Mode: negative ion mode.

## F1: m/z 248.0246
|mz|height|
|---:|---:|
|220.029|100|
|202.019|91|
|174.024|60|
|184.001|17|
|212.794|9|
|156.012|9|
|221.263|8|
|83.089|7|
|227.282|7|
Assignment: Mass differences fit CO to 220.029, CH2O2 to 202.019, C2H2O3 to 174.024. Tentative formulas, best first: C8H10NO6S- (75% of fragment height). If C8H10NO6S-: assigned ions: 220.029 C7H10NO5S-, 202.019 C7H8NO4S-, 174.024 C6H8NO3S-, 156.012 C6H6NO2S-. RT = 2.3 min CE 30.

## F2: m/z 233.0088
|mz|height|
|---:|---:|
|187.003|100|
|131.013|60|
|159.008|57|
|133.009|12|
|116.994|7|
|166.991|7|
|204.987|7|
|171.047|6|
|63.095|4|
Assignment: Mass differences fit CH2O2 to 187.003, C2H2O3 to 159.008. Tentative formulas, best first: C6H6ClN4O4- (74% of fragment height). RT = 2.3 min CE 30.

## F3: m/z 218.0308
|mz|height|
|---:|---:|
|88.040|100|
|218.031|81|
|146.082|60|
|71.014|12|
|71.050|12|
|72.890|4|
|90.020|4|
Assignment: Not annotated. The spectrum may be mixed. RT = 2.3 min CE 30.

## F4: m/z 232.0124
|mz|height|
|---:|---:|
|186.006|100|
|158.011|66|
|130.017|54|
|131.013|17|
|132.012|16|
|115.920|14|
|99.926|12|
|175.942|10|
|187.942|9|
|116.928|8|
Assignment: Mass differences fit CH2O2 to 186.006, C2H2O3 to 158.011. Tentative formulas, best first: C7H7ClN3O4- (60% of fragment height). The spectrum may be mixed. RT = 2.3 min CE 30.

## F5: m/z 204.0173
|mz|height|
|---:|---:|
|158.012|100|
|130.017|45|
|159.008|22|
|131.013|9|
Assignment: Likely metal adduct ion. RT = 2.3 min CE 30.

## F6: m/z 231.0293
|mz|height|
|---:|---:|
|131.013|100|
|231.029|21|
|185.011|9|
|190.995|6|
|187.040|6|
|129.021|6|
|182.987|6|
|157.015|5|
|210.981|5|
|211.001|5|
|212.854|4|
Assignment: Best ion formula, uncertain: C12H7O5-. RT = 2.3 min CE 30.
Peaks:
187.040: C11H7O3- loss of CO2
231.029: C12H7O5- (precursor)

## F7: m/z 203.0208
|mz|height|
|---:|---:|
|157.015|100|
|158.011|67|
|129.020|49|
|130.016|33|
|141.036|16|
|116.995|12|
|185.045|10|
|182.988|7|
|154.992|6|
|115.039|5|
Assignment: Mass differences fit CH2O2 to 157.015, C2H2O3 to 129.020. RT = 2.3 min CE 30.

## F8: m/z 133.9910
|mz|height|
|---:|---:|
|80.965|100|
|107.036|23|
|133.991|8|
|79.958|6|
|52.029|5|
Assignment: [M-H]- of C3H5NO3S, probably 2-cyanoethanesulfonic acid, N#CCCS(=O)(=O)O. Likely class: Organic sulfonic acids and derivatives. RT = 2.3 min CE 30.
Peaks:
80.965: HO3S- loss of C3H3N
133.991: C3H4NO3S- (precursor)
Chance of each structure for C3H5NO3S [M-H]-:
2-cyanoethanesulfonic acid, N#CCCS(=O)(=O)O (0.78)
other (0.22)

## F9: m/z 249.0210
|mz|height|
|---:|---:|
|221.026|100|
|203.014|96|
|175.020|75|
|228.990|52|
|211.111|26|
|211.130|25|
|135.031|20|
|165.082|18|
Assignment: Probably not a sample metabolite as such: calcium adduct ion, CaC8H14O4Cl-. RT = 2.4 min CE 30.

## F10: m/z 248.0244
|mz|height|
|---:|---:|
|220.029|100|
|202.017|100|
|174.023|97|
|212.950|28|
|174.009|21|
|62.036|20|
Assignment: Mass differences fit CO to 220.029, CH2O2 to 202.017, C2H2O3 to 174.023. Tentative formulas, best first: C8H10NO6S- (88% of fragment height). If C8H10NO6S-: fragments: 220.029 C7H10NO5S-, 202.017 C7H8NO4S-, 174.023 C6H8NO3S-. RT = 2.4 min CE 30.

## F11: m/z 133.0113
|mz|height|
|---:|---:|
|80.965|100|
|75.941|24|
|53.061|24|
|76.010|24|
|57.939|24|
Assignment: Likely inorganic or metal-containing ion. The spectrum may be mixed. RT = 2.4 min CE 30.

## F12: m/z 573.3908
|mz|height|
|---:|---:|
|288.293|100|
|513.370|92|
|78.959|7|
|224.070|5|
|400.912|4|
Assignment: Mass differences fit C2H4O2 to 513.370. Tentative formulas, best first: C31H58O7P- (93% of fragment height). If right, neutral C31H59O7P, [M-H]-. If C31H58O7P-: assigned ions: 513.370 C29H54O5P-, 78.959 O3P-. RT = 2.4 min CE 30.

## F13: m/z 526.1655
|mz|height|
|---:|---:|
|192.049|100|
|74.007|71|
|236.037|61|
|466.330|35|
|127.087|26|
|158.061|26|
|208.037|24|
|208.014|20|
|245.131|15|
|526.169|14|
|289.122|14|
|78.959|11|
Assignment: Ion C26H28N3O7S-, likely [M-H]- of C26H29N3O7S; structure open. RT = 2.4 min CE 30.
Peaks:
74.007: C2H4NS-
127.087: C6H11N2O-
158.061: C10H8NO-
192.049: C10H10NOS-
526.169: C26H28N3O7S- (precursor)
Chance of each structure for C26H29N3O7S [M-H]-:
CC1(C)SC(C(NC(=O)Cc2ccccc2)C(=O)O)N(C(=O)CNC(=O)Cc2ccccc2)C1C(=O)O (0.27)
other (0.73)

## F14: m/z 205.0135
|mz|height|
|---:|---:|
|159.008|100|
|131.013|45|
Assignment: Mass differences fit CH2O2 to 159.008, C2H2O3 to 131.013. Tentative formulas, best first: C4H6N4O4P- (84% of fragment height). RT = 2.4 min CE 30.

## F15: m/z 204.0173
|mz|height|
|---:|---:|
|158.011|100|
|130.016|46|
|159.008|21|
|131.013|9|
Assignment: Likely metal adduct ion. RT = 2.4 min CE 30.

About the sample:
Acquired on: Thermo Q Exactive HF hybrid Orbitrap
Study design: HEK293T cells transfected with GFP or SCCPDH-Myc were treated with DMSO or the CF corrector VX-445 to probe the off-target SCCPDH. Untargeted metabolomics tests whether SCCPDH overexpression alters amino acid metabolism and whether VX-445 gives opposite changes.
Run details: run type: pooled QC; chromatography: HILIC; XBridge BEH Amide (100 x 2.1mm,2.5um); material: HEK cells
Project: Photoaffinity ligand of Cystic Fibrosis corrector VX-445 identifies SCCPDH as an off-target
